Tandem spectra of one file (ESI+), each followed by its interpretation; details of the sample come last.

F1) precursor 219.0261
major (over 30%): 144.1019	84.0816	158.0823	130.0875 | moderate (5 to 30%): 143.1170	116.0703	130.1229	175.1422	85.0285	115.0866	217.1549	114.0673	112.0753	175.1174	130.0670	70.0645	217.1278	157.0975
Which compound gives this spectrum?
By mass alone: 85.0285 C4H5O2+, 70.0645 C4H8N+. tR 0.3 min.

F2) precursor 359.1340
major (over 30%): 149.0706 [C8H9N2O+]	153.0777 [C6H9N4O+]	165.0652 [C8H9N2O2+] | moderate (5 to 30%): 152.0708 [C8H10NO2+]	138.0542 [C7H8NO2+]	359.1358 [precursor]	119.0610 [C7H7N2+]	150.0756	120.0433 [C7H6NO+]	148.0627 [C8H8N2O+•]	266.0911 [C15H12N3O2+ (loss of C2H7NO3)]	255.0885	284.1011 [C15H14N3O3+ (loss of C2H5NO2)]	140.0696 [C7H10NO2+] | minor (up to 5%): 166.0698	103.0174	257.1390	154.0796
Best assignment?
Ion formula probably C17H19N4O5+. Confidence 0.58. tR 2.8 min.

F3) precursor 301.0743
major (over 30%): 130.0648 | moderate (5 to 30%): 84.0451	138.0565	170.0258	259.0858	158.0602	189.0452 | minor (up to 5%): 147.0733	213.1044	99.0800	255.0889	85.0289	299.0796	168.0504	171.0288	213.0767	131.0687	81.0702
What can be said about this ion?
Formula candidates: C14H13N4O2S+ (72% of fragment height). By mass alone: 130.0648 C9H8N+, 84.0451 C4H6NO+. tR 2.6 min.

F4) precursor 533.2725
major (over 30%): 357.2405	358.2405 | moderate (5 to 30%): 533.2755 [precursor]	199.0229 [C8H7O6+]	481.2386 [C23H38NaO9+ (loss of C4H4)]	361.2375 [C22H33O4+]	357.1828	354.8758	299.2291	331.1541 [C19H23O5+] | minor (up to 5%): 300.9149	339.2679 [C24H35O+]	359.2172 [C20H32NaO4+]
What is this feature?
Ion C27H42NaO9+, likely [M+Na]+ of C27H42O9; structure open. Class: Steroids and steroid derivatives. Confidence 0.86. tR 4.9 min.
Possible structures for C27H42O9 [M+Na]+ (probability): 17alpha-hydroxypregnanolone glucuronide, CC(=O)C1(O)CCC2C3CCC4CC(OC5OC(C(=O)O)C(O)C(O)C5O)CCC4(C)C3CCC21C 0.08; CC12CCC(O)CC1CCC1C2CCC2(C)C(C(=O)COC3OC(C(=O)O)C(O)C(O)C3O)CCC12 0.06; other 0.86

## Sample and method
Source: Homo sapiens
MS platform: impact
Study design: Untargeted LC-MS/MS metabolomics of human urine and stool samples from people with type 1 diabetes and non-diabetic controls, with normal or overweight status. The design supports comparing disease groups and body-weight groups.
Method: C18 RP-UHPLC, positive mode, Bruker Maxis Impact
Clinical group: type 1 diabetes
Material: Urine
Project: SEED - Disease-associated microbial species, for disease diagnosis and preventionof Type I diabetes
